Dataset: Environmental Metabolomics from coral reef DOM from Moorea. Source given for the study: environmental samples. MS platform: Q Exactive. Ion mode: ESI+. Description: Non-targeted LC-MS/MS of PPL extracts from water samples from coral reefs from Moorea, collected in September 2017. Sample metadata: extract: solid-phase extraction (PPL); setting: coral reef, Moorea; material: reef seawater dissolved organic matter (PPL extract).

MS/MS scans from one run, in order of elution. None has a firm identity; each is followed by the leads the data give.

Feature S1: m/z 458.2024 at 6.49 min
243.1016	449 <C15H15O3+>
257.1173	641
275.1281	471 <C16H19O4+ (loss of C5H13NO6)>
285.1124	719
289.1077	444
299.1277	533 <C18H19O4+ (loss of C3H13NO6)>
303.1226	791
313.1064	499 <C18H17O5+ (loss of C3H15NO5)>
313.1434	431 <C19H21O4+ (loss of C2H11NO6)>
317.1383	546 <C18H21O5+ (loss of C3H11NO5)>
331.1172	641 <C18H19O6+ (loss of C3H13NO4)>
331.1540	392 <C19H23O5+ (loss of C2H9NO5)>
335.1496	406 <C18H23O6+ (loss of C3H9NO4)>
345.1332	772 <C19H21O6+ (loss of C2H11NO4)>
345.1703	450 <C20H25O5+ (loss of CH7NO5)>
349.1283	549 <C18H21O7+ (loss of C3H11NO3)>
359.1110	401
363.1443	973 <C19H23O7+ (loss of C2H9NO3)>
373.1259	484
377.1602	409 <C20H25O7+ (loss of CH7NO3)>
381.1561	448
391.1350	953
395.1721	453
405.1494	512
409.1484	960 <C20H25O9+ (loss of CH7NO)>
423.1614	999
441.1731	441
447.3467	408
Assignment: Ion C21H32NO10+, likely [M+NH4]+ of C21H28O10; structure open.

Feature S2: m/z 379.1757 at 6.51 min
145.1013	337 <C11H13+>
157.1013	389 <C12H13+>
171.1169	332 <C13H15+>
173.0965	370 <C12H13O+>
185.0960	351 <C13H13O+ (loss of C7H14O6)>
199.1118	388 <C14H15O+ (loss of C6H12O6)>
213.1273	314 <C15H17O+ (loss of C5H10O6)>
227.1055	326
241.1208	422
255.1116	373
255.1385	475 <C17H19O2+ (loss of C3H8O5)>
259.1330	300 <C16H19O3+ (loss of C4H8O4)>
269.1514	298
273.1139	330
273.1476	423
283.1067	835
283.1340	398 <C18H19O3+ (loss of C2H8O4)>
287.1351	718
297.1479	345 <C19H21O3+ (loss of CH6O4)>
301.1434	609 <C18H21O4+ (loss of C2H6O3)>
315.1295	789
315.1606	337
319.1557	343
329.1383	369 <C19H21O5+ (loss of CH6O2)>
343.1542	309 <C20H23O5+ (loss of 2 H2O)>
347.1578	767
361.1655	633 <C20H25O6+ (loss of H2O)>
379.1761	999 <precursor>
Assignment: Ion C20H27O7+, likely [M+H]+ of C20H26O7; structure open.

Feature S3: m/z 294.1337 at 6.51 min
84.0446	318 <C4H6NO+>
91.0543	308 <C7H7+>
98.0601	180 <C5H8NO+ (loss of C10H12O4)>
116.0707	460 <C5H10NO2+ (loss of C10H10O3)>
121.1014	44 <C9H13+ (loss of C6H7NO5)>
144.0657	999 <C6H10NO3+ (loss of C9H10O2)>
149.0961	44 <C10H13O+ (loss of C5H7NO4)>
158.0815	89 <C7H12NO3+ (loss of C8H8O2)>
176.0919	185 <C7H14NO4+ (loss of C8H6O)>
209.1182	41 <C12H17O3+ (loss of C3H3NO2)>
215.1279	85
234.1128	178 <C13H16NO3+ (loss of C2H4O2)>
245.1386	87
262.1079	100 <C14H16NO4+ (loss of CH4O)>
277.1432	42
294.1345	99 <precursor>
Assignment: Tentatively dimethyl 2-[(2-phenylacetyl)amino]pentanedioate, COC(=O)CCC(NC(=O)Cc1ccccc1)C(=O)OC (C15H19NO5, [M+H]+). Likely class: Carboxylic acids and derivatives.
Candidates for C15H19NO5 [M+H]+, with the chance of each: dimethyl 2-[(2-phenylacetyl)amino]pentanedioate, COC(=O)CCC(NC(=O)Cc1ccccc1)C(=O)OC (0.55); 2-(3-phenylpropanoylamino)hexanedioic acid, O=C(O)CCCC(NC(=O)CCc1ccccc1)C(=O)O (0.09); something else (0.36)

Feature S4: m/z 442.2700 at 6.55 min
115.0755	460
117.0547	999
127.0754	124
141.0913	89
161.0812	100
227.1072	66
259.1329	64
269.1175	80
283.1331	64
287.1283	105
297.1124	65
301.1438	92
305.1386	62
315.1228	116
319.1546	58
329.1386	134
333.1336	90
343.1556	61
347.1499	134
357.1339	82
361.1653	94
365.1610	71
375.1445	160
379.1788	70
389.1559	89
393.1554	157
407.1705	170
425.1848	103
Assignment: Fragments with one fitting formula: 161.0812 C7H13O4+, 141.0913 C8H13O2+, 127.0754 C7H11O2+, 117.0547 C5H9O3+, 115.0755 C6H11O2+. Formula candidates: C25H36N3O4+, score 0.19. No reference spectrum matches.

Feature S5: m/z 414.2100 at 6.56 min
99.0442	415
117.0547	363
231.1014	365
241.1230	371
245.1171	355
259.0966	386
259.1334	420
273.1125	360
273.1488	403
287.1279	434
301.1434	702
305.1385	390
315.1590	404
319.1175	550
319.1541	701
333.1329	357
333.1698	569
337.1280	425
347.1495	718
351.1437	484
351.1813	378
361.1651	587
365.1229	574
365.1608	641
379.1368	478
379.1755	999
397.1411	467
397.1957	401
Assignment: Fragments with one fitting formula: 117.0547 C5H9O3+, 99.0442 C5H7O2+. No formula scored well. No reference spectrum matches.

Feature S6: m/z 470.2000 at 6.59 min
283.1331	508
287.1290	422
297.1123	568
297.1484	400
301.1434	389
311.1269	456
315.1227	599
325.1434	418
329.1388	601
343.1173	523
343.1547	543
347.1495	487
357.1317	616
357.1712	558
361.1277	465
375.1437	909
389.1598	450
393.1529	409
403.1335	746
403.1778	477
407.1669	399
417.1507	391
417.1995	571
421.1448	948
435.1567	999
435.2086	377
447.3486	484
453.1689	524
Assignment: Ion formula C22H32NO10+; adduct and structure open.

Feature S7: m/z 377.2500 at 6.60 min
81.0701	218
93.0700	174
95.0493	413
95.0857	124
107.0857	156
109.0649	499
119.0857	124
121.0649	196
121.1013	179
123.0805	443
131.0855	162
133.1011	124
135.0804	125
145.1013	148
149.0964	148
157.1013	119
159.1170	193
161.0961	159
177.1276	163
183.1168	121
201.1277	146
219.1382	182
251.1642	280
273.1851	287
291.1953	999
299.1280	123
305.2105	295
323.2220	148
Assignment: Fragments with one fitting formula: 159.1170 C12H15+, 157.1013 C12H13+, 149.0964 C10H13O+, 145.1013 C11H13+, 135.0804 C9H11O+, 133.1011 C10H13+, 131.0855 C10H11+, 123.0805 C8H11O+, 121.1013 C9H13+, 121.0649 C8H9O+, 119.0857 C9H11+, 109.0649 C7H9O+, 107.0857 C8H11+, 95.0857 C7H11+, 95.0493 C6H7O+, 93.0700 C7H9+, 81.0701 C6H9+. No formula scored well. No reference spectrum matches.

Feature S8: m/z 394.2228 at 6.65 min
109.0650	45 <C7H9O+>
127.0755	94 <C7H11O2+>
135.0806	532 <C9H11O+>
209.1176	999 <C12H17O3+ (loss of C9H15NO3)>
273.1850	46 <C18H25O2+ (loss of C3H7NO4)>
291.1956	126 <C18H27O3+ (loss of C3H5NO3)>
305.2111	69 <C19H29O3+ (loss of C2H3NO3)>
Assignment: [M+NH4]+ of C21H28O6; probably Bisphenol A bis(2,3-dihydroxypropyl) ether, CC(C)(c1ccc(OCC(O)CO)cc1)c1ccc(OCC(O)CO)cc1 or a near isomer. Likely class: Benzene and substituted derivatives.
Candidates for C21H28O6 [M+NH4]+, with the chance of each: Bisphenol A bis(2,3-dihydroxypropyl) ether, CC(C)(c1ccc(OCC(O)CO)cc1)c1ccc(OCC(O)CO)cc1 (0.41); something else (0.59)

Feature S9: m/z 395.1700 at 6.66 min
109.0649	103 <C7H9O+>
127.0756	114 <C7H11O2+>
135.0806	555 <C9H11O+>
136.0840	298
157.1017	92 <C12H13+>
173.0966	103 <C12H13O+>
187.1121	85 <C13H15O+>
209.1174	778 <C12H17O3+ (loss of C8H10O5)>
210.1210	999
211.1123	97 <C15H15O+ (loss of C5H12O7)>
215.1073	98 <C14H15O2+ (loss of C6H12O6)>
229.1229	133 <C15H17O2+ (loss of C5H10O6)>
243.1022	87 <C15H15O3+ (loss of C5H12O5)>
243.1389	97 <C16H19O2+ (loss of C4H8O6)>
257.1175	127 <C16H17O3+ (loss of C4H10O5)>
271.1331	116 <C17H19O3+ (loss of C3H8O5)>
285.1126	94 <C17H17O4+ (loss of C3H10O4)>
289.1440	80 <C17H21O4+ (loss of C3H6O4)>
292.1990	203
299.1279	116 <C18H19O4+ (loss of C2H8O4)>
306.2145	116
317.1387	160 <C18H21O5+ (loss of C2H6O3)>
331.1540	82 <C19H23O5+ (loss of CH2O2 + H2O)>
335.1502	97 <C18H23O6+ (loss of C2H4O2)>
345.0514	157
345.1341	98 <C19H21O6+ (loss of CH6O2)>
377.1591	111 <C20H25O7+ (loss of H2O)>
395.1695	224 <precursor>
Assignment: Ion C20H27O8+, likely [M+H]+ of C20H26O8; structure open.

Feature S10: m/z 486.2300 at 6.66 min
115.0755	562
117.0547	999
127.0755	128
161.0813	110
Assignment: Fragments with one fitting formula: 161.0813 C7H13O4+, 127.0755 C7H11O2+, 117.0547 C5H9O3+, 115.0755 C6H11O2+. No formula scored well. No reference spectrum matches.

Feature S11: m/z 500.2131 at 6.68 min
89.0600	86 <C4H9O2+>
117.0548	999 <C5H9O3+>
155.1067	131 <C9H15O2+>
161.0809	102 <C7H13O4+>
183.1378	63 <C11H19O2+>
201.1487	682 <C11H21O3+>
239.1071	46 <C16H15O2+>
257.1179	46 <C16H17O3+>
271.0977	54
285.1120	50
303.1229	46 <C17H19O5+ (loss of C6H15NO6)>
313.1071	56
327.1221	66
327.1597	51 <C20H23O4+ (loss of C3H11NO7)>
331.1173	46
345.1339	62
355.1545	61 <C21H23O5+ (loss of C2H11NO6)>
359.1497	56 <C20H23O6+ (loss of C3H11NO5)>
373.1283	83 <C20H21O7+ (loss of C3H13NO4)>
387.1857	59
405.1512	88
415.1851	48
423.1649	54 <C21H27O9+ (loss of C2H7NO2)>
433.1420	74
437.1815	55 <C22H29O9+ (loss of CH5NO2)>
447.3462	61
451.1514	75
465.1666	81
Assignment: Ion C23H34NO11+, likely [M+NH4]+ of C23H30O11; structure open.
Candidates for C23H30O11 [M+NH4]+, with the chance of each: COC(=O)C12OCC34C(CC5C(C)CC(=O)C(O)C5(C)C3C(O)C1O)OC(=O)C(OC(C)=O)C24 (0.18); COC(=O)C12OCC34C(CC5C(C)=CC(O)C(O)C5(C)C3C(O)C1O)OC(=O)C(OC(C)=O)C24 (0.11); C=C(C)C1CC2OC(=O)C(OC(C)=O)C3C4(C(=O)OC)OCC23C(C(O)C4O)C1(C)CC(=O)O (0.04); something else (0.67)

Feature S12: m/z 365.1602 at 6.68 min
81.0702	242 <C6H9+>
95.0855	282 <C7H11+>
157.1016	364 <C12H13+>
170.1180	281
171.1172	287 <C13H15+ (loss of C6H10O7)>
173.0962	280 <C12H13O+ (loss of C7H12O6)>
185.0962	277 <C13H13O+ (loss of C6H12O6)>
199.1118	408 <C14H15O+ (loss of C5H10O6)>
213.1279	241 <C15H17O+ (loss of C4H8O6)>
217.1225	278 <C14H17O2+ (loss of C5H8O5)>
227.1072	382 <C15H15O2+ (loss of C4H10O5)>
231.1378	265 <C15H19O2+ (loss of C4H6O5)>
241.1232	385 <C16H17O2+ (loss of C3H8O5)>
245.1173	317 <C15H17O3+ (loss of C4H8O4)>
259.1330	337 <C16H19O3+ (loss of C3H6O4)>
269.1174	298 <C17H17O3+ (loss of C2H8O4)>
273.1129	270 <C16H17O4+ (loss of C3H8O3)>
287.1277	468 <C17H19O4+ (loss of C2H6O3)>
301.1438	304 <C18H21O4+ (loss of CH2O2 + H2O)>
301.1797	275
305.1390	305 <C17H21O5+ (loss of C2H4O2)>
315.1227	273 <C18H19O5+ (loss of CH6O2)>
319.1542	321 <C18H23O5+ (loss of CH2O2)>
329.1754	283
333.1346	355
347.1492	400 <C19H23O6+ (loss of H2O)>
347.1859	305
365.1589	999 <precursor>
Assignment: Ion C19H25O7+, likely [M+H]+ of C19H24O7; structure open.

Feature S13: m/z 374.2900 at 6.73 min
85.0286	999 <C4H5O2+>
95.0858	54 <C7H11+>
99.0442	339 <C5H7O2+>
173.0966	66 <C12H13O+>
177.1641	83 <C13H21+ (loss of C7H19NO5)>
195.1746	76 <C13H23O+ (loss of C7H17NO4)>
196.1337	90 <C11H18NO2+ (loss of C9H22O3)>
205.0862	54
205.1229	54 <C13H17O2+ (loss of C7H23NO3)>
214.1441	445 <C11H20NO3+ (loss of C9H20O2)>
219.1021	92
229.1217	71
233.1171	65
247.0965	74
251.1273	55
256.1656	209
261.1132	80
265.1073	89
279.1230	138
293.1022	56
297.1332	76
297.2056	161 <C17H29O4+ (loss of C3H11NO)>
307.1179	115
311.1494	59
325.1277	150
339.1440	109
357.1551	55
374.2901	621 <precursor>
Assignment: Tentatively the lipid CAR 13:0;O (C20H39NO5, [M+H]+).

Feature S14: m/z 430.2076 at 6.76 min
99.0442	352 <C5H7O2+>
215.1076	377 <C14H15O2+>
229.1224	409 <C15H17O2+>
233.1171	309 <C14H17O3+ (loss of C6H15NO6)>
243.1018	444
257.1174	473
261.1128	388
271.1329	319 <C17H19O3+ (loss of C3H13NO6)>
275.1277	469
285.1125	433 <C17H17O4+ (loss of C3H15NO5)>
289.1435	451 <C17H21O4+ (loss of C3H11NO5)>
293.1383	352 <C16H21O5+ (loss of C4H11NO4)>
303.1229	645 <C17H19O5+ (loss of C3H13NO4)>
307.1178	339
317.1387	704 <C18H21O5+ (loss of C2H11NO4)>
321.1330	518 <C17H21O6+ (loss of C3H11NO3)>
331.1177	342 <C18H19O6+ (loss of C2H13NO3)>
335.1125	417 <C17H19O7+ (loss of C3H13NO2)>
335.1494	759 <C18H23O6+ (loss of C2H9NO3)>
345.1335	520 <C19H21O6+ (loss of CH11NO3)>
349.1281	397 <C18H21O7+ (loss of C2H11NO2)>
349.1659	365 <C19H25O6+ (loss of CH7NO3)>
353.1603	381 <C18H25O7+ (loss of C2H7NO2)>
363.1441	932 <C19H23O7+ (loss of CH9NO2)>
367.1794	387
377.1588	415 <C20H25O7+ (loss of 2 H2O + NH3)>
381.1565	999
395.1729	699
Assignment: Ion C20H32NO9+, likely [M+NH4]+ of C20H28O9; structure open.

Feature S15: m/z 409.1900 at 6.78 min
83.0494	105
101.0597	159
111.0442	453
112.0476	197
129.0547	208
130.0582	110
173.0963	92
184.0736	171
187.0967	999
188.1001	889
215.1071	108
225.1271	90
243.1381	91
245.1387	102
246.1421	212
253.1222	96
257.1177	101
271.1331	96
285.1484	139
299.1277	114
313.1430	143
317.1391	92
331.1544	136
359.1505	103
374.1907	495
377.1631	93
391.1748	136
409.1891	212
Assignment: Reads as calcium adduct ion (CaC17H36NO5Cl+). This scan alone may not settle the call.

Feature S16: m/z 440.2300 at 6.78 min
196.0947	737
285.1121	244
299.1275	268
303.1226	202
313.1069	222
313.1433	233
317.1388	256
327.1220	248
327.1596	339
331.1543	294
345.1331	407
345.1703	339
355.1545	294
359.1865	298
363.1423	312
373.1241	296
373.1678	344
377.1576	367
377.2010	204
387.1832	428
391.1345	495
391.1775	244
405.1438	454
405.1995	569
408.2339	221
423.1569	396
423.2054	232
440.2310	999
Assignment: No formula scored well. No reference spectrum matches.

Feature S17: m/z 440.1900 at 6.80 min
271.1326	441 <C17H19O3+ (loss of C4H11NO6)>
285.1163	426
285.1440	420
299.1273	523 <C18H19O4+ (loss of C3H11NO5)>
299.1636	510 <C19H23O3+ (loss of C2H7NO6)>
313.1071	426 <C18H17O5+ (loss of C3H13NO4)>
313.1430	470 <C19H21O4+ (loss of C2H9NO5)>
317.1385	522 <C18H21O5+ (loss of C3H9NO4)>
327.1223	473 <C19H19O5+ (loss of C2H11NO4)>
327.1593	731 <C20H23O4+ (loss of CH7NO5)>
331.1242	442
331.1548	432 <C19H23O5+ (loss of C2H7NO4)>
345.1329	934 <C19H21O6+ (loss of C2H9NO3)>
345.1705	606 <C20H25O5+ (loss of CH5NO4)>
355.1543	421
359.1861	568
363.1443	649 <C19H23O7+ (loss of C2H7NO2)>
373.1248	659
373.1690	788
377.1567	658
377.2023	465
387.1831	788
391.1338	855
391.1852	534
405.1454	998
405.2001	999
423.1541	712
423.2031	618
Assignment: Ion formula C21H30NO9+; adduct and structure open.

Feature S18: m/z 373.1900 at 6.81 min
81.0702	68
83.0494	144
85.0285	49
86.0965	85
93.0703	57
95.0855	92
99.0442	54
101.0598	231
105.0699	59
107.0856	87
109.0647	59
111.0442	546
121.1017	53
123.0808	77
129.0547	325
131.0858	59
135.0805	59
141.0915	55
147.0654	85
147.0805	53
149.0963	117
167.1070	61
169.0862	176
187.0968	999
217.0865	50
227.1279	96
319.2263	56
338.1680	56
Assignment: The ion at 187.0968 would be the monomer if this is a proton-bound dimer. Fragments with one fitting formula: 169.0862 C9H13O3+, 167.1070 C10H15O2+, 149.0963 C10H13O+, 147.0654 C6H11O4+, 141.0915 C8H13O2+, 135.0805 C9H11O+, 131.0858 C10H11+, 129.0547 C6H9O3+, 123.0808 C8H11O+, 121.1017 C9H13+, 111.0442 C6H7O2+, 109.0647 C7H9O+, 107.0856 C8H11+, 105.0699 C8H9+, 101.0598 C5H9O2+, 99.0442 C5H7O2+, 95.0855 C7H11+, 93.0703 C7H9+, 86.0965 C5H12N+, 83.0494 C5H7O+, 81.0702 C6H9+. No formula scored well. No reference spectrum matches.

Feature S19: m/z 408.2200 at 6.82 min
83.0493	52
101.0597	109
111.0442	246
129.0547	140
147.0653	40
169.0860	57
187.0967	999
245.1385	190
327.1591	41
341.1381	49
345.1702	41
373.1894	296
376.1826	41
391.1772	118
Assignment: Fragments with one fitting formula: 129.0547 C6H9O3+, 111.0442 C6H7O2+, 101.0597 C5H9O2+, 83.0493 C5H7O+. No formula scored well. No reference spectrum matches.
